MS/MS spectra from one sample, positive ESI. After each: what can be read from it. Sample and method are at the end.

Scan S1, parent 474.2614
474.2608 (628) = C25H36N3O6+ (precursor), 293.1866 (81) = C16H25N2O3+, 292.2010 (91) = C16H26N3O2+, 237.1238 (118) = C12H17N2O3+, 236.1282 (93) = C13H18NO3+, 222.1126 (1000) = C12H16NO3+, 221.1290 (152) = C12H17N2O2+, 165.0550 (141) = C9H9O3+, 129.1025 (104) = C6H13N2O+, 123.0440 (107) = C7H7O2+, 110.0714 (116) = C5H8N3+, 86.0966 (203) = C5H12N+, 72.0812 (487) = C4H10N+, 70.0655 (151) = C4H8N+
[M+H]+ of C25H35N3O6; a weak lead is NCCCCN(CCCNC(=O)CCc1ccc(O)c(O)c1)C(=O)CCc1ccc(O)c(O)c1 or something close to it. Likely class: Phenols. Estimated probability 0.51. RT = 2.4 min.
Ranked candidates for C25H35N3O6 [M+H]+: NCCCCN(CCCNC(=O)CCc1ccc(O)c(O)c1)C(=O)CCc1ccc(O)c(O)c1 (31%) | Di-dihydrocaffeoyl spermidine, O=C(CCc1ccc(O)c(O)c1)NCCCCNCCCNC(=O)CCc1ccc(O)c(O)c1 (14%) | NCCCN(CCCCNC(=O)CCc1ccc(O)c(O)c1)C(=O)CCc1ccc(O)c(O)c1 (7%) | NCCCNCCCCN(C(=O)CCc1ccc(O)c(O)c1)C(=O)CCc1ccc(O)c(O)c1 (6%) | not listed (42%)

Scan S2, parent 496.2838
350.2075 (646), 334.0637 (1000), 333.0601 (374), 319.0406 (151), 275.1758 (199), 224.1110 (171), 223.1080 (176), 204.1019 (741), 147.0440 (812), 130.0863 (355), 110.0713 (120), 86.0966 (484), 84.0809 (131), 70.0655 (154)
By mass alone: 130.0863 C6H12NO2+, 110.0713 C5H8N3+, 86.0966 C5H12N+, 84.0809 C5H10N+, 70.0655 C4H8N+. Often a marker: 86.0966 (leucine or isoleucine immonium), 70.0655 (proline immonium); isomers are possible. RT = 3.0 min

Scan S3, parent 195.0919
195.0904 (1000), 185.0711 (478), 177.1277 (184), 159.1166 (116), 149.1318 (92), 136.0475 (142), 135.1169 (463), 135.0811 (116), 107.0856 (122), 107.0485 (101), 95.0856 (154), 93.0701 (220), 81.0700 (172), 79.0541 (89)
Best ion formula, uncertain: C13H11N2+. This ion alone may not settle the call. RT = 2.7 min

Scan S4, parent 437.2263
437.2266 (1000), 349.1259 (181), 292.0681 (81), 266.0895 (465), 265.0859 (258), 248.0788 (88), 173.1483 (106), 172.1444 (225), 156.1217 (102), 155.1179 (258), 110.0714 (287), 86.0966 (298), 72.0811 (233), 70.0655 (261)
By mass alone: 172.1444 C8H18N3O+, 155.1179 C8H15N2O+, 110.0714 C5H8N3+, 86.0966 C5H12N+, 72.0811 C4H10N+, 70.0655 C4H8N+. Often a marker: 110.0714 (histidine immonium), 86.0966 (leucine or isoleucine immonium), 70.0655 (proline immonium); isomers are possible. RT = 2.8 min

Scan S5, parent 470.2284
470.2270 (206) = C25H32N3O6+ (precursor), 308.1969 (581) = C16H26N3O3+, 291.1703 (238) = C16H23N2O3+, 237.1235 (101) = C12H17N2O3+, 234.1126 (51) = C13H16NO3+, 220.0970 (1000) = C12H14NO3+, 219.1131 (35), 204.1019 (34), 163.0390 (771) = C9H7O3+, 145.0282 (37), 129.1387 (47) = C7H17N2+, 112.1121 (36), 72.0811 (357) = C4H10N+, 70.0654 (37)
[M+H]+ of C25H31N3O6; a weak lead is NCCCN(CCCCNC(=O)C=Cc1ccc(O)c(O)c1)C(=O)C=Cc1ccc(O)c(O)c1 or something close to it. Estimated probability 0.52. RT = 2.7 min.
Ranked candidates for C25H31N3O6 [M+H]+: Di-caffeoyl-spermidine, O=C(C=Cc1ccc(O)c(O)c1)NCCCCNCCCNC(=O)C=Cc1ccc(O)c(O)c1 (30%) | NCCCCN(CCCNC(=O)C=Cc1ccc(O)c(O)c1)C(=O)C=Cc1ccc(O)c(O)c1 (11%) | NCCCN(CCCCNC(=O)C=Cc1ccc(O)c(O)c1)C(=O)C=Cc1ccc(O)c(O)c1 (6%) | not listed (53%)

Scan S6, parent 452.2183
452.2180 (1000) = C25H30N3O5+ (precursor), 364.1182 (179) = C21H18NO5+ loss of C4H12N2, 307.0600 (73) = C18H11O5+, 281.0811 (436) = C17H13O4+, 263.0706 (212) = C17H11O3+, 235.0757 (120) = C16H11O2+, 226.0865 (102) = C14H12NO2+, 204.1019 (97) = C12H14NO2+, 198.1233 (74) = C9H16N3O2+, 172.1445 (311) = C8H18N3O+, 171.0443 (125) = C11H7O2+, 155.1180 (366) = C8H15N2O+, 72.0811 (158) = C4H10N+, 70.0655 (79) = C4H8N+
C25H30N3O5+; most likely C25H29N3O5 as [M+H]+. No structure assigned. Estimated probability 0.84. RT = 2.5 min

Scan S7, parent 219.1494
219.1498 (178) = C13H19N2O+ (precursor), 202.1227 (593) = C13H16NO+ loss of NH3, 131.0492 (1000) = C9H7O+ loss of C4H12N2, 120.0807 (21), 103.0543 (44) = C8H7+, 89.1075 (29), 72.0811 (193) = C4H10N+
Tentatively Cinnamoyl putrescin, NCCCCNC(=O)C=Cc1ccccc1 (C13H18N2O, [M+H]+). Likely class: Cinnamic acids and derivatives. Estimated probability 0.67. RT = 2.6 min.
Ranked candidates for C13H18N2O [M+H]+: Cinnamoyl putrescin, NCCCCNC(=O)C=Cc1ccccc1 (67%) | not listed (33%)

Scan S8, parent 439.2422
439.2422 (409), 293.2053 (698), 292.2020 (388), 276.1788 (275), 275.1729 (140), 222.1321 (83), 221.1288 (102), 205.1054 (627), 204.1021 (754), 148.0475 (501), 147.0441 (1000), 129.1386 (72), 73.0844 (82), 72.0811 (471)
By mass alone: 129.1386 C7H17N2+, 72.0811 C4H10N+. RT = 2.8 min

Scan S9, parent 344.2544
231.1704 (99) = C11H23N2O3+, 227.1756 (154) = C12H23N2O2+, 199.1805 (382) = C11H23N2O+, 185.1649 (52) = C10H21N2O+, 86.0966 (1000) = C5H12N+, 72.0811 (58) = C4H10N+, 69.0703 (20)
[M+H]+ of C17H33N3O4; a weak lead is Leu-Ile-Val, CCC(C)C(NC(=O)C(N)CC(C)C)C(=O)NC(C(=O)O)C(C)C or something close to it. Estimated probability 0.52. RT = 2.8 min.
Ranked candidates for C17H33N3O4 [M+H]+: Ile-Ile-Val, CCC(C)C(N)C(=O)NC(C(=O)NC(C(=O)O)C(C)C)C(C)CC (18%) | Leu-Ile-Val, CCC(C)C(NC(=O)C(N)CC(C)C)C(=O)NC(C(=O)O)C(C)C (7%) | Ile-Leu-Val, CCC(C)C(N)C(=O)NC(CC(C)C)C(=O)NC(C(=O)O)C(C)C (7%) | Leu-Leu-Val, CC(C)CC(N)C(=O)NC(CC(C)C)C(=O)NC(C(=O)O)C(C)C (5%) | not listed (63%)

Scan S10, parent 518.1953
518.1953 (105) = C25H32N3O7S+ (precursor), 438.2388 (345) = C25H32N3O4+ loss of SO3, 372.1589 (284), 355.1323 (47), 292.2020 (339) = C16H26N3O2+, 284.0589 (122) = C12H14NO5S+, 275.1754 (231) = C16H23N2O2+, 274.1916 (57) = C16H24N3O+, 221.1287 (42) = C12H17N2O2+, 218.1178 (72) = C13H16NO2+, 204.1020 (860) = C12H14NO2+, 147.0441 (1000) = C9H7O2+, 119.0492 (47) = C8H7O+, 72.0811 (404) = C4H10N+
C25H32N3O7S+; most likely C25H31N3O7S as [M+H]+. No structure assigned. Estimated probability 0.76. RT = 2.9 min

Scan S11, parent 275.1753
275.1751 (672) = C16H23N2O2+ (precursor), 204.1022 (1000) = C12H14NO2+ loss of C4H9N, 147.0441 (606) = C9H7O2+, 129.1386 (98) = C7H17N2+, 119.0493 (25), 112.1121 (63) = C7H14N+, 110.0716 (33), 84.0809 (21), 84.0445 (49) = C4H6NO+, 72.0811 (169) = C4H10N+
Best ion formula, uncertain: C16H23N2O2+. Estimated probability 0.79. RT = 2.8 min

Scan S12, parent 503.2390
503.2386 (53) = C26H35N2O8+ (precursor), 415.1386 (153) = C22H23O8+ loss of C4H12N2, 261.0756 (143) = C14H13O5+, 231.0654 (24), 167.0703 (1000) = C9H11O3+, 125.0596 (39), 124.0518 (37), 107.0491 (337) = C7H7O+, 89.1074 (241) = C4H13N2+, 86.0966 (22), 79.0544 (44) = C6H7+, 72.0811 (464) = C4H10N+
[2M+H]+ of C13H17NO4; a weak lead is Tyr-C4:0, CCCC(=O)NC(Cc1ccc(O)cc1)C(=O)O or something close to it. This ion alone may not settle the call. Estimated probability 0.64. RT = 2.5 min

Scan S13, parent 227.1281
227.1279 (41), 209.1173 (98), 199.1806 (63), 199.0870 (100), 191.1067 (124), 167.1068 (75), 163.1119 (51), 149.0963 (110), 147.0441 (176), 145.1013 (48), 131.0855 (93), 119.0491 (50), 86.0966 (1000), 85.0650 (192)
Losses from the precursor: 2 H2O to 191.1067. By mass alone: 167.1068 C10H15O2+, 163.1119 C11H15O+, 149.0963 C10H13O+, 86.0966 C5H12N+, 85.0650 C5H9O+. Often a marker: 86.0966 (leucine or isoleucine immonium); isomers are possible. RT = 2.6 min

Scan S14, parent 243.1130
243.1129 (335) = C14H15N2O2+ (precursor), 225.1023 (238) = C14H13N2O+ loss of H2O, 215.0687 (44), 207.0914 (29), 195.0917 (1000) = C13H11N2+ loss of CH4O2, 170.0603 (26), 149.0234 (62), 86.0966 (21), 84.0809 (21), 70.0655 (39)
Tentatively Fusarindole C, OCCC(O)c1nccc2c1[nH]c1ccccc12 (C14H14N2O2, [M+H]+). Estimated probability 0.66. RT = 2.5 min.
Ranked candidates for C14H14N2O2 [M+H]+: Fusarindole C, OCCC(O)c1nccc2c1[nH]c1ccccc12 (66%) | not listed (34%)

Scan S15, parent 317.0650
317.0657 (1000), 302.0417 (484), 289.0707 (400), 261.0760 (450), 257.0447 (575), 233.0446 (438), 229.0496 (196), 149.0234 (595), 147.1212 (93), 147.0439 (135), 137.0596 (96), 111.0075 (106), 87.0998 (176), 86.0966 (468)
Losses from the precursor: CO to 289.0707, C2H4O2 to 257.0447. By mass alone: 111.0075 C5H3O3+, 86.0966 C5H12N+. Often a marker: 86.0966 (leucine or isoleucine immonium); isomers are possible. RT = 3.0 min

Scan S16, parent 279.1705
279.1703 (36) = C15H23N2O3+ (precursor), 166.0863 (102) = C9H12NO2+, 120.0808 (416) = C8H10N+, 86.0966 (1000) = C5H12N+
[M+H]+ of C15H22N2O3; a weak lead is H-Leu-Phe-OH, CC(C)CC(N)C(=O)NC(Cc1ccccc1)C(=O)O or something close to it. Likely class: Carboxylic acids and derivatives. Estimated probability 0.53. RT = 2.7 min.
Ranked candidates for C15H22N2O3 [M+H]+: H-Leu-Phe-OH, CC(C)CC(N)C(=O)NC(Cc1ccccc1)C(=O)O (53%) | H-Ile-Phe, CCC(C)C(N)C(=O)NC(Cc1ccccc1)C(=O)O (6%) | not listed (41%)

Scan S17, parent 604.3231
550.2929 (109) = C31H40N3O6+ loss of 3 H2O, 520.2802 (236) = C30H38N3O5+ loss of CH8O4, 275.1752 (161) = C16H23N2O2+, 220.1336 (65) = C13H18NO2+, 216.1231 (62) = C10H18NO4+, 206.1177 (1000) = C12H16NO2+, 198.1124 (83) = C10H16NO3+, 180.1020 (281) = C10H14NO2+, 162.0912 (120) = C10H12NO+, 150.0915 (469) = C9H12NO+, 107.0490 (103) = C7H7O+, 84.0809 (101) = C5H10N+, 72.0812 (68) = C4H10N+, 70.0655 (89) = C4H8N+
Best ion formula, uncertain: C31H46N3O9+. Estimated probability 0.59. RT = 2.8 min.
Ranked candidates for C31H45N3O9 [M+H]+: O=C(CCc1ccc(O)cc1)NCCCN(CCCCNCC(=O)C(O)C(O)C(O)CO)C(=O)CCc1ccc(O)cc1 (in silico) (14%) | not listed (86%)

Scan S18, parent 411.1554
411.1553 (1000) = C22H23N2O6+ (precursor), 275.1028 (25), 249.1235 (173) = C13H17N2O3+, 234.1126 (198) = C13H16NO3+, 232.0970 (302) = C13H14NO3+, 178.0499 (318) = C9H8NO3+, 177.0547 (18), 163.0391 (816) = C9H7O3+, 145.0285 (58) = C9H5O2+, 135.0439 (26), 86.0966 (18), 72.0811 (106) = C4H10N+, 70.0655 (24)
Best ion formula, uncertain: C22H23N2O6+. Estimated probability 0.76. RT = 2.7 min

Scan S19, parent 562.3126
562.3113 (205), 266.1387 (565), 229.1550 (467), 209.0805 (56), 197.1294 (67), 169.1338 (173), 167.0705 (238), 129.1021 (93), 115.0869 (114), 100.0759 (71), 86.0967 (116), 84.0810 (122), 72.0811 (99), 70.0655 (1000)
Ranked ion formulas (unconfirmed): C29H44N3O8+, score 0.61. Top candidate: [M+H]+ of C29H43N3O8. Under C29H44N3O8+: main product ions: 266.1387 C14H20NO4+, 229.1550 C11H21N2O3+, 209.0805 C11H13O4+, 197.1294 C10H17N2O2+, 169.1338 C9H17N2O+, 167.0705 C9H11O3+, 129.1021 C6H13N2O+, 115.0869 C5H11N2O+, 100.0759 C5H10NO+, 86.0967 C5H12N+, 84.0810 C5H10N+, 72.0811 C4H10N+, 70.0655 C4H8N+. RT = 3.0 min

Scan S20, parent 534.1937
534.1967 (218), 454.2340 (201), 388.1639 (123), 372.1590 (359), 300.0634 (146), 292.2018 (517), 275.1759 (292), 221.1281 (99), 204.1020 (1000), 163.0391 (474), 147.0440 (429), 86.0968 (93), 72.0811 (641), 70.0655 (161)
By mass alone: 86.0968 C5H12N+, 72.0811 C4H10N+, 70.0655 C4H8N+. Often a marker: 70.0655 (proline immonium); isomers are possible. RT = 2.8 min

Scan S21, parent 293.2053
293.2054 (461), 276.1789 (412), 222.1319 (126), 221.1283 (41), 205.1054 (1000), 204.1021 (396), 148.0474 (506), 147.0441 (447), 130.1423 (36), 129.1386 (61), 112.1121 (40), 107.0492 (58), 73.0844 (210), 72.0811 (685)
The ion is C16H26N3O2+. What was isolated is the M+1 isotope of that ion. RT = 2.8 min

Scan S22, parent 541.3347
300.1920 (693) = C14H26N3O4+, 268.1659 (111) = C13H22N3O3+, 242.1500 (177) = C11H20N3O3+, 203.1389 (131) = C9H19N2O3+, 197.1286 (775) = C10H17N2O2+, 171.1130 (308) = C8H15N2O2+, 169.1336 (1000) = C9H17N2O+, 169.0974 (243) = C8H13N2O2+, 157.1335 (130) = C8H17N2O+, 143.1180 (108) = C7H15N2O+, 141.1023 (93) = C7H13N2O+, 86.0966 (308) = C5H12N+, 72.0811 (457) = C4H10N+, 70.0655 (750) = C4H8N+
Best ion formula, uncertain: C25H45N6O7+. Estimated probability 0.80. RT = 2.6 min

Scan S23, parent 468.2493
468.2496 (384) = C26H34N3O5+ (precursor), 322.2126 (296) = C17H28N3O3+, 305.1862 (85) = C17H25N2O3+, 292.2020 (691) = C16H26N3O2+, 275.1754 (236) = C16H23N2O2+, 234.1126 (184) = C13H16NO3+, 221.1286 (112) = C12H17N2O2+, 204.1021 (745) = C12H14NO2+, 203.1180 (63) = C12H15N2O+, 177.0547 (1000) = C10H9O3+, 147.0441 (446) = C9H7O2+, 145.0284 (282) = C9H5O2+, 129.1386 (75) = C7H17N2+, 72.0811 (354) = C4H10N+
[M+H]+ of C26H33N3O5; a weak lead is COc1cc(C=CC(=O)N(CCCCN)CCCNC(=O)C=Cc2ccc(O)cc2)ccc1O or something close to it. Estimated probability 0.53. RT = 2.8 min.
Ranked candidates for C26H33N3O5 [M+H]+: COc1cc(C=CC(=O)N(CCCCN)CCCNC(=O)C=Cc2ccc(O)cc2)ccc1O (16%) | COc1cc(C=CC(=O)NCCCCNCCCNC(=O)C=Cc2ccc(O)cc2)ccc1O (8%) | COc1cc(C=CC(=O)NCCCCN(CCCN)C(=O)C=Cc2ccc(O)cc2)ccc1O (3%) | not listed (73%)

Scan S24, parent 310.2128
310.2127 (447) = C16H28N3O3+ (precursor), 293.1861 (348) = C16H25N2O3+ loss of NH3, 239.1392 (142) = C12H19N2O3+ loss of C4H9N, 222.1127 (1000) = C12H16NO3+ loss of C4H12N2, 165.0549 (99) = C9H9O3+, 123.0439 (77) = C7H7O2+, 112.1120 (23), 86.0966 (44) = C5H12N+, 72.0811 (612) = C4H10N+
Tentatively NCCCCNCCCNC(=O)CCc1ccc(O)c(O)c1 (C16H27N3O3, [M+H]+). Likely class: Phenols. Estimated probability 0.55. RT = 2.7 min.
Ranked candidates for C16H27N3O3 [M+H]+: NCCCCNCCCNC(=O)CCc1ccc(O)c(O)c1 (55%) | NCCCNCCCCNC(=O)CCc1ccc(O)c(O)c1 (27%) | not listed (18%)

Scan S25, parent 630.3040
275.1751 (129) = C16H23N2O2+, 234.1129 (278) = C13H16NO3+, 220.0972 (153) = C12H14NO3+, 216.1233 (153) = C10H18NO4+, 204.1021 (429) = C12H14NO2+, 198.1123 (139) = C10H16NO3+, 180.1019 (335) = C10H14NO2+, 177.0547 (1000) = C10H9O3+, 163.0396 (188) = C9H7O3+, 150.0913 (400) = C9H12NO+, 147.0440 (519) = C9H7O2+, 145.0284 (229) = C9H5O2+, 72.0811 (144) = C4H10N+, 70.0655 (136) = C4H8N+
C32H44N3O10+; most likely C32H43N3O10 as [M+H]+. No structure assigned. Estimated probability 0.84. RT = 3.0 min

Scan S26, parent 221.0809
221.0808 (269) = C12H13O4+ (precursor), 206.1174 (226), 206.0573 (85), 204.1019 (600), 193.0860 (169) = C11H13O3+ loss of CO, 191.0337 (68) = C10H7O4+ loss of C2H6, 190.0625 (195) = C11H10O3+•, 164.0423 (83), 163.0385 (71) = C9H7O3+ loss of C3H6O, 162.0676 (66), 147.0441 (941) = C9H7O2+ loss of C3H6O2, 107.0492 (1000) = C7H7O+, 84.0810 (59), 72.0810 (135)
[M+H-H2O]+ of C12H14O5; a weak lead is 3,4,5-Trimethoxycinnamic acid, COc1cc(C=CC(=O)O)cc(OC)c1OC or something close to it. Estimated probability 0.59. RT = 2.8 min.
Ranked candidates for C12H14O5 [M+H-H2O]+: 3,4,5-Trimethoxycinnamic acid, COc1cc(C=CC(=O)O)cc(OC)c1OC (43%) | not listed (57%)

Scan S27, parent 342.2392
297.1124 (102), 265.0864 (76), 229.1550 (29), 227.1757 (146) = C12H23N2O2+, 199.1806 (483) = C11H23N2O+, 116.0707 (998) = C5H10NO2+, 86.0966 (1000) = C5H12N+, 70.0655 (178) = C4H8N+, 58.0657 (122) = C3H8N+
[M+H]+ of C17H31N3O4; a weak lead is Ile-Ile-Pro, CCC(C)C(N)C(=O)NC(C(=O)N1CCCC1C(=O)O)C(C)CC or something close to it. Likely class: Carboxylic acids and derivatives. Estimated probability 0.52. RT = 2.6 min.
Ranked candidates for C17H31N3O4 [M+H]+: Ile-Ile-Pro, CCC(C)C(N)C(=O)NC(C(=O)N1CCCC1C(=O)O)C(C)CC (25%) | Ile-Leu-Pro, CCC(C)C(N)C(=O)NC(CC(C)C)C(=O)N1CCCC1C(=O)O (8%) | Leu-Ile-Pro, CCC(C)C(NC(=O)C(N)CC(C)C)C(=O)N1CCCC1C(=O)O (5%) | Leu-Leu-Pro, CC(C)CC(N)C(=O)NC(CC(C)C)C(=O)N1CCCC1C(=O)O (5%) | not listed (57%)

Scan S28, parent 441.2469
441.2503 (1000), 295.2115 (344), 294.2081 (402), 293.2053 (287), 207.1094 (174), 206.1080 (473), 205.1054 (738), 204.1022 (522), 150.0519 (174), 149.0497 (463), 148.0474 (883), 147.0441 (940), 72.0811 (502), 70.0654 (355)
By mass alone: 72.0811 C4H10N+, 70.0654 C4H8N+. Often a marker: 70.0654 (proline immonium); isomers are possible. RT = 3.0 min

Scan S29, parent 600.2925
600.2913 (77) = C31H42N3O9+ (precursor), 454.2560 (91), 438.2372 (115) = C22H34N2O7+•, 437.2299 (54), 366.1552 (40), 318.1819 (159) = C17H24N3O3+, 292.2021 (145) = C16H26N3O2+, 275.1758 (62) = C16H23N2O2+, 204.1021 (368) = C12H14NO2+, 172.1444 (180) = C8H18N3O+, 155.1180 (183) = C8H15N2O+, 147.0441 (1000) = C9H7O2+, 72.0811 (221) = C4H10N+, 70.0654 (49) = C4H8N+
Best ion formula, uncertain: C31H42N3O9+. Estimated probability 0.59. RT = 2.4 min

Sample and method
Source given for the study: environmental samples
Instrument: Q Exactive
This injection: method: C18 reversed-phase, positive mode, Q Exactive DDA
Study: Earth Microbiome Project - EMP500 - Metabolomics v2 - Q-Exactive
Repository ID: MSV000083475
